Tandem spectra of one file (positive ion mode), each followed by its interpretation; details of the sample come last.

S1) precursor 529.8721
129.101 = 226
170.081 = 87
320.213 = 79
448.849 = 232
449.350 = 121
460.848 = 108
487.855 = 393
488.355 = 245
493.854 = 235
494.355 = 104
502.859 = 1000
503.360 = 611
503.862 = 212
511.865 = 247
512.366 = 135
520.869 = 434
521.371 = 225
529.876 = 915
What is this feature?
Mass differences fit H2O to 511.865, HCN to 502.859, 2 H2O to 493.854. Formula: undetermined. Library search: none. Observed at 405 s.

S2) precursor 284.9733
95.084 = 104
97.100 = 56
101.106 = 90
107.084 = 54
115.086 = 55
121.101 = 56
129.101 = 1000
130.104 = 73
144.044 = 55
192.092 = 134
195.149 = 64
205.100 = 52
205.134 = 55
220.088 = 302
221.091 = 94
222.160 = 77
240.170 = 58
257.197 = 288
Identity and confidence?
Formula: undetermined. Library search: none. Observed at 401 s.

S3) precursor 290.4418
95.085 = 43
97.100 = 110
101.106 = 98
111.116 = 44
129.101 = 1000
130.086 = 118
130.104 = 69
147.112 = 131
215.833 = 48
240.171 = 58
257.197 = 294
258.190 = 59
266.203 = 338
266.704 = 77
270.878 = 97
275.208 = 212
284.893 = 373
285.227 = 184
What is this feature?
Formula: undetermined. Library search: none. Observed at 389 s.

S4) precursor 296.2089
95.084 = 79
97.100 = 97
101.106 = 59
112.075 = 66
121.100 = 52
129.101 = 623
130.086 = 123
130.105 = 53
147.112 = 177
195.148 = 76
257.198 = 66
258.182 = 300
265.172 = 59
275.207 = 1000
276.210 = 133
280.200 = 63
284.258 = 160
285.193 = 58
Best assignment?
Small ions: 101.106 C5H13N2+, 97.100 C7H13+. Formula: undetermined. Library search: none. Observed at 423 s.

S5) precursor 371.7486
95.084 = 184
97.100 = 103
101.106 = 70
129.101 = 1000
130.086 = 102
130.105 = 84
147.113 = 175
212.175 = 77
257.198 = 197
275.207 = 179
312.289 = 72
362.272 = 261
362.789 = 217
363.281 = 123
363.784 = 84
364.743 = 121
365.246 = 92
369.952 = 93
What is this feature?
Small ions: 101.106 C5H13N2+, 97.100 C7H13+. Formula: undetermined. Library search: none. Observed at 416 s.

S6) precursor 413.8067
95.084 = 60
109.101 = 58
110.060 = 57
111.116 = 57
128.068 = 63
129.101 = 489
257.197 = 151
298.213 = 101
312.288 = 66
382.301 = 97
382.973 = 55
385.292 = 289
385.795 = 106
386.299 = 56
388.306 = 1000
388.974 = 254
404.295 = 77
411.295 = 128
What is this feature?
Small ions: 111.116 C8H15+, 109.101 C8H13+. Formula: undetermined. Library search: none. Observed at 412 s.

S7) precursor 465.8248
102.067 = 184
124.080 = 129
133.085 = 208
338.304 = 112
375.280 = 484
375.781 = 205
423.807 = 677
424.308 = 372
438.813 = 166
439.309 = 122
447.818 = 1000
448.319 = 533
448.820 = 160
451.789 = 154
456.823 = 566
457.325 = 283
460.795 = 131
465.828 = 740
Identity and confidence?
Mass differences fit H2O to 447.818, HCN to 438.813. Formula: undetermined. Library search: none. Observed at 445 s.

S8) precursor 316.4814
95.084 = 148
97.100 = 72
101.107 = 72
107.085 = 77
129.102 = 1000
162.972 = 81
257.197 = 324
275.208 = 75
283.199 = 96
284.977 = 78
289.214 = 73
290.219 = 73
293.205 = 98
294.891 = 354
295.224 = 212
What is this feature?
Small ions: 101.107 C5H13N2+, 97.100 C7H13+. Formula: undetermined. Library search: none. Observed at 396 s.

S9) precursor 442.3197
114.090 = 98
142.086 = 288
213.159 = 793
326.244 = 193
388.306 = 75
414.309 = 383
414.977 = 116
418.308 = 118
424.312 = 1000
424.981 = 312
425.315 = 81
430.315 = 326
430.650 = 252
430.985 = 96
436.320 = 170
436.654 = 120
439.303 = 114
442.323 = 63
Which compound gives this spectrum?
Mass differences fit H2O to 424.312. Candidate ion formulas, none certain: C23H44N3O5+ (score 0.12, explains 50%). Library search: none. Observed at 404 s.

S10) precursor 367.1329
105.033 = 1000 [C7H5O+]
106.036 = 41
129.102 = 41
178.077 = 38
179.085 = 168 [C14H11+]
195.063 = 233
207.081 = 123 [C15H11O+]
235.075 = 30
281.099 = 390
282.105 = 37
367.136 = 739 [C16H24NaO8+ precursor]
Identity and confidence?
Likely formula C16H24O8 ([M+Na]+, ion C16H24NaO8+). Estimated probability 0.80. Observed at 453 s.
Structure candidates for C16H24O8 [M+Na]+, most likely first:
  CC1CC(=O)OC(C)CC(=O)OC(C)CC(=O)OC(C)CC(=O)O1: 0.48
  CCC1OC(=O)C(CC)OC(=O)C(CC)OC(=O)C(CC)OC1=O: 0.08
  other: 0.44

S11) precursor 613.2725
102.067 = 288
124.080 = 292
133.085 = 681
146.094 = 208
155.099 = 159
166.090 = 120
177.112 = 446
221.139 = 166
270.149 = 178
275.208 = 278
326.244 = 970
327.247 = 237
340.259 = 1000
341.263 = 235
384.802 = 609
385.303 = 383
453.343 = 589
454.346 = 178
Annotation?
Ion formula C33H37N6O6+; adduct and structure open. This scan alone may not settle the call. Observed at 449 s.

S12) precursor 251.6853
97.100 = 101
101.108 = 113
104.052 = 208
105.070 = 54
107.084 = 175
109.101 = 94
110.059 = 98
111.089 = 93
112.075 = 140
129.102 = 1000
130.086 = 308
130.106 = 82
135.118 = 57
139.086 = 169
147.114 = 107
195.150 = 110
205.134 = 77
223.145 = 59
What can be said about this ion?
Formula: undetermined. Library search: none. Observed at 423 s.

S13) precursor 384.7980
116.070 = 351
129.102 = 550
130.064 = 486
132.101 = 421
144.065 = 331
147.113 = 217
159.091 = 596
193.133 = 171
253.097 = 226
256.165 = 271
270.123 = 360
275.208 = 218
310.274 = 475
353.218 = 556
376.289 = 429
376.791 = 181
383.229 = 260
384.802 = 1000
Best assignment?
Small ions: 116.070 C5H10NO2+. Formula: undetermined. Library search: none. Observed at 446 s.

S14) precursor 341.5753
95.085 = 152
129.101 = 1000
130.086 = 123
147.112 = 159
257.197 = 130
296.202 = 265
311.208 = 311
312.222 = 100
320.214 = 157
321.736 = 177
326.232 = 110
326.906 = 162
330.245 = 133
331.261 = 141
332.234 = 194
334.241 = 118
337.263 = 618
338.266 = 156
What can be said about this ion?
Formula: undetermined. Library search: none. Observed at 403 s.

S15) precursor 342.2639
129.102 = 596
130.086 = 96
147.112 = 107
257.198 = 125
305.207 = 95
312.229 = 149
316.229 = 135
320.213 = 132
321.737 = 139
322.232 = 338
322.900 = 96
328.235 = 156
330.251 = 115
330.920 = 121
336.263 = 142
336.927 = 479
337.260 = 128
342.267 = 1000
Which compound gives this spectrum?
Formula: undetermined. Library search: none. Observed at 382 s.

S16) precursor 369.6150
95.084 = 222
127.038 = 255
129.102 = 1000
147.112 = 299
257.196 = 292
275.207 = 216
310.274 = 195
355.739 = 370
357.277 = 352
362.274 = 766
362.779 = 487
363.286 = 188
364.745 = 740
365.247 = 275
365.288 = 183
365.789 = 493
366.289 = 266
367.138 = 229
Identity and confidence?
Formula: undetermined. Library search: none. Observed at 415 s.

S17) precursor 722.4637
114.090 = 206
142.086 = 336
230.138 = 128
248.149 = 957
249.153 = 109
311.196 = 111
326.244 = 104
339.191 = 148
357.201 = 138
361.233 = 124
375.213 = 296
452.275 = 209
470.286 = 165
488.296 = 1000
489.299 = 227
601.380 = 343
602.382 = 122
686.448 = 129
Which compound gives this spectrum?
Mass differences fit 2 H2O to 686.448. Candidate ion formulas, none certain: C36H68NO13+ (score 0.21, explains 95%). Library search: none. Observed at 427 s.

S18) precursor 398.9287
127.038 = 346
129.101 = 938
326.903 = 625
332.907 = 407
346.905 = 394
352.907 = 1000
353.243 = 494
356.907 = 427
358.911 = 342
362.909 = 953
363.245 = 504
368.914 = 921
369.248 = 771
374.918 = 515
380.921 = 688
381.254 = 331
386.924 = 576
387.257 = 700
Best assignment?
Mass differences fit H2O to 380.921, 2 H2O to 362.909. Formula: undetermined. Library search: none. Observed at 391 s.

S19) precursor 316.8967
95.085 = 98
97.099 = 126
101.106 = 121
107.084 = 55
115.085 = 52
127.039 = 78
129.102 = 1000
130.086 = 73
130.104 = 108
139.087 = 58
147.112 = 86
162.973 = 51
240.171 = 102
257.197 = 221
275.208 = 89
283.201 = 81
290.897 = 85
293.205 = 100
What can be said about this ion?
Small ions: 115.085 C5H11N2O+, 101.106 C5H13N2+, 97.099 C7H13+. Formula: undetermined. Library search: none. Observed at 388 s.

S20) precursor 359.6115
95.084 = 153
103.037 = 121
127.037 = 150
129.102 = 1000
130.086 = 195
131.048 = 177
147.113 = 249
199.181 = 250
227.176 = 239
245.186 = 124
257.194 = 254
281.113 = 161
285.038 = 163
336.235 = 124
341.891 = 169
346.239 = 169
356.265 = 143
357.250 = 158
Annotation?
Small ions: 103.037 C4H7O3+. Formula: undetermined. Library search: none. Observed at 402 s.

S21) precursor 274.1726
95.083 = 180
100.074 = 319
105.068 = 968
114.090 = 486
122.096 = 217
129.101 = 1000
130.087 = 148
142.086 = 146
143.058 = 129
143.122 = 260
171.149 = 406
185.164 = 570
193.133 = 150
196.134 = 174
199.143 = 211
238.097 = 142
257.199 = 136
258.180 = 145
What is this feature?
Mass differences fit C2H5NO2 to 199.143. Candidate ion formulas, none certain: C12H24N3O4+ (score 0.11, explains 84%). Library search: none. Observed at 426 s.

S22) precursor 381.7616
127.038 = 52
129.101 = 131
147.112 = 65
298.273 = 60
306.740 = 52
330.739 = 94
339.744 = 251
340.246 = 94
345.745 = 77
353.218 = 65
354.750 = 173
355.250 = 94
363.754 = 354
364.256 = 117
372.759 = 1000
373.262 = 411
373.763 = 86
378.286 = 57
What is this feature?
Mass differences fit H2O to 363.754, HCN to 354.750. Formula: undetermined. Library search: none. Observed at 441 s.

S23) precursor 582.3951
102.067 = 726 [C3H8N3O+]
111.071 = 82
117.090 = 57 [C6H13O2+]
124.080 = 611
131.070 = 59 [C6H11O3+]
133.085 = 1000
134.088 = 50
144.077 = 114
146.093 = 333
155.098 = 187
166.090 = 72
168.107 = 92
177.112 = 327
188.103 = 44
199.125 = 44
221.138 = 74
580.654 = 61
582.398 = 389 [C31H53N5NaO4+ precursor]
Identity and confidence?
Tentatively CNC(C(=O)NC(C(=O)N(C)C(C(=O)N(C)C(C(=O)NCCc1ccccc1)C(C)C)C(C)C)C(C)C)C(C)C or a related isomer (C31H53N5O4, [M+Na]+). Likely class: Carboxylic acids and derivatives. Another ion of the same compound would help confirm this. Estimated probability 0.50. Observed at 439 s.

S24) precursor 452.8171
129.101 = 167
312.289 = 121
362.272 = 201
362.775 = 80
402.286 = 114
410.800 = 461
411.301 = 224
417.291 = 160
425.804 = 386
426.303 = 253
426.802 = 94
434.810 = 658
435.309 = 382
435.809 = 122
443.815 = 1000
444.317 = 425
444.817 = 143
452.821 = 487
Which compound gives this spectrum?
Mass differences fit H2O to 434.810, HCN to 425.804. Formula: undetermined. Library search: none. Observed at 424 s.

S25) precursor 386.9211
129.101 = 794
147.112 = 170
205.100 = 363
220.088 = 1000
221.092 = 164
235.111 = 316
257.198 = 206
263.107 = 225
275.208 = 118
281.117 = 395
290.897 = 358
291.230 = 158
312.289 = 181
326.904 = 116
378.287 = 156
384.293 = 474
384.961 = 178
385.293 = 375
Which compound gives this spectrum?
Mass differences fit C2H4O2 to 326.904. Formula: undetermined. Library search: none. Observed at 389 s.

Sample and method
Organism: Photorhabdus or Xenorhabdus
Instrument: impact
Preparation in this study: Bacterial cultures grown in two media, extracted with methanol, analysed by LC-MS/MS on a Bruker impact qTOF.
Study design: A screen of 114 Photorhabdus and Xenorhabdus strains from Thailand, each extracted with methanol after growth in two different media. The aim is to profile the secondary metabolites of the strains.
Method: Bruker impact qTOF LC-MS/MS
Material: bacterial culture extract
Extract: methanol
Data set: PhotoXeno Thai screen
Tags: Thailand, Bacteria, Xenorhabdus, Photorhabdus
